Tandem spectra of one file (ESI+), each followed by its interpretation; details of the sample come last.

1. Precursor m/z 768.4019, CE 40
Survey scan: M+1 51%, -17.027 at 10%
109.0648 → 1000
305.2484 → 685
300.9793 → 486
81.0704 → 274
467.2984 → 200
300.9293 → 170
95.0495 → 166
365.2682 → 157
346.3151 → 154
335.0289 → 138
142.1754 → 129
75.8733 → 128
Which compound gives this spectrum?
Likely formula C35H58O17 ([M+NH4]+, ion C35H62NO17+). Another ion of the same compound would help confirm this. Eluted at 6.0 min.

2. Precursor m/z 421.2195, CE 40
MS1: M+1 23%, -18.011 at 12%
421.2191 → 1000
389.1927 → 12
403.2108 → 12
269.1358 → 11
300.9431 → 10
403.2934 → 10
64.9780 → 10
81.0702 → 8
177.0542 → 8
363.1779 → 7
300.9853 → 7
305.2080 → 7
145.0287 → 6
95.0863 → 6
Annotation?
Main product ions: 403.2108 C21H32NaO6+, 269.1358 C12H22NaO5+, 177.0542 C10H9O3+, 81.0702 C6H9+. Best ion formula, uncertain: C21H34NaO7+. Eluted at 6.0 min.

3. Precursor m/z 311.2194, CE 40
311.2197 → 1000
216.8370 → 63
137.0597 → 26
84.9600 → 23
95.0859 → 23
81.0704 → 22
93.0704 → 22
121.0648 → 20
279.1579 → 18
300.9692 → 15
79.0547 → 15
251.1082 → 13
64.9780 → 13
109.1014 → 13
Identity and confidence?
Fragments with one fitting formula: 95.0859 C7H11+, 93.0704 C7H9+, 81.0704 C6H9+. The spectrum may be mixed. Eluted at 6.0 min.

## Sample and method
Organism or sample type: Triticum aestivum
Acquired on: Thermo Q Exactive HF-X Orbitrap
This injection: material: grain; method: positive polarity, C18; extract: 80% methanol; strain: Zhoumai 22; cultivar: ZM22; sample source: wheat grains
Study: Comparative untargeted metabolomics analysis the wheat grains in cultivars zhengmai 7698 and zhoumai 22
